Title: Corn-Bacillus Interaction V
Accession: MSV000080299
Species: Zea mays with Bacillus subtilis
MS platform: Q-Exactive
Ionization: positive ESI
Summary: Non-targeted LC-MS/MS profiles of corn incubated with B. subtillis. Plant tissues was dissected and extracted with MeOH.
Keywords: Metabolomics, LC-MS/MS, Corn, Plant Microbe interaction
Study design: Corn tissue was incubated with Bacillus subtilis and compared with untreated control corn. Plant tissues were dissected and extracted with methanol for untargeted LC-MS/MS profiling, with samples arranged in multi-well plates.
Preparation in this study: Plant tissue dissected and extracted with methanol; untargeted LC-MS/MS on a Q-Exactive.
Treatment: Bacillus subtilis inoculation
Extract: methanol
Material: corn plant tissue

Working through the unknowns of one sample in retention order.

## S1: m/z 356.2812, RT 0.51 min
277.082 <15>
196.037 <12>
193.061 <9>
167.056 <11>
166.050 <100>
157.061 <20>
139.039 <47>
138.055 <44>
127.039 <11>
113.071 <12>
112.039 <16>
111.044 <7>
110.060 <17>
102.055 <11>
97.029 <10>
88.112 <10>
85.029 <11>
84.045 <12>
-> Low-mass fragments fit 127.039 C6H7O3+, 113.071 C5H9N2O+, 112.039 C5H6NO2+, 111.044 C6H7O2+, 110.060 C6H8NO+, 102.055 C4H8NO2+, 88.112 C5H14N+, 85.029 C4H5O2+, 84.045 C4H6NO+.

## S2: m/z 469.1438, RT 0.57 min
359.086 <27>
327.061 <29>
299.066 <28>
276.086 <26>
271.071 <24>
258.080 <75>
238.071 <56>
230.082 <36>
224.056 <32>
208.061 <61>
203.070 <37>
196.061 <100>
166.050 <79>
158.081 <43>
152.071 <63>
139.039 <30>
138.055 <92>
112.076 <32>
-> Low-mass fragments fit 158.081 C7H12NO3+, 152.071 C8H10NO2+, 138.055 C7H8NO2+, 112.076 C6H10NO+.

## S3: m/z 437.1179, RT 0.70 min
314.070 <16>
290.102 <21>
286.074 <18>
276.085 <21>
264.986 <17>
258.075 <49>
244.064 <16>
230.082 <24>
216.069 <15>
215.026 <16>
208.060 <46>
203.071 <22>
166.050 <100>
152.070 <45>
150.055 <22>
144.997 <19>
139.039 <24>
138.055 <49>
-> Low-mass fragments fit 139.039 C7H7O3+, 138.055 C7H8NO2+.

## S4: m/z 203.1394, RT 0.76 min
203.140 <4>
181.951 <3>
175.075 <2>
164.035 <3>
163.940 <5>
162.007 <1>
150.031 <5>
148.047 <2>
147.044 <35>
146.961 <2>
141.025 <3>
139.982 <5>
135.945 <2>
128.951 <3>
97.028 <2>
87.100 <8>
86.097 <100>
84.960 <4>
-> Best ion formula, uncertain: C9H19N2O3+.
Peaks:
- 86.097 C5H12N+
- 203.140 C9H19N2O3+ (precursor)
Candidates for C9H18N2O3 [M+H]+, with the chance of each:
- Leu-ala, CC(C)CC(N)C(=O)NC(C)C(=O)O 0.11
- Ala-Ile, CCC(C)C(NC(=O)C(C)N)C(=O)O 0.03
- Ala-Leu, CC(C)CC(NC(=O)C(C)N)C(=O)O 0.03
- not listed 0.83

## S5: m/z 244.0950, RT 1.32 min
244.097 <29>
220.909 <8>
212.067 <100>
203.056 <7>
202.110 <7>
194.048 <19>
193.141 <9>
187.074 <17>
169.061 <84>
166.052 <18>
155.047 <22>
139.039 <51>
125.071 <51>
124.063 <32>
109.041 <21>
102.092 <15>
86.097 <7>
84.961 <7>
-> Composition C12H15NNaO3+; not identified further. Another ion of the same compound would help confirm this.

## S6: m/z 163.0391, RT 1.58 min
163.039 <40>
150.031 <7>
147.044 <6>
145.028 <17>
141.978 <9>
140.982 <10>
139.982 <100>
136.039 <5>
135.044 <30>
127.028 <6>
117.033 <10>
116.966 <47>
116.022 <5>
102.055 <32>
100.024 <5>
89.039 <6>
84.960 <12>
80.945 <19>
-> Best ion formula, uncertain: C9H7O3+. Some main peaks are unassigned, so the spectrum may be mixed.

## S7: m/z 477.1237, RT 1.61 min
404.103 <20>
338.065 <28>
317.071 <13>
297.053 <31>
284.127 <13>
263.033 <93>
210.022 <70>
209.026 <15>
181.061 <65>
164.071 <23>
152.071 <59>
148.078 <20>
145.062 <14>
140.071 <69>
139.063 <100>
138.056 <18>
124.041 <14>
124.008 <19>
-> Low-mass fragments fit 152.071 C8H10NO2+, 140.071 C7H10NO2+.

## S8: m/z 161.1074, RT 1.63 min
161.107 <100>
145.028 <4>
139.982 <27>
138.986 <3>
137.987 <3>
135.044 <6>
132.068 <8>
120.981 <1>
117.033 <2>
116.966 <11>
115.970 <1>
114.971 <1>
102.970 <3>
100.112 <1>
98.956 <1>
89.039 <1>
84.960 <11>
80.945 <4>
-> Composition C10H13N2+; not identified further. A better scan would help confirm this.
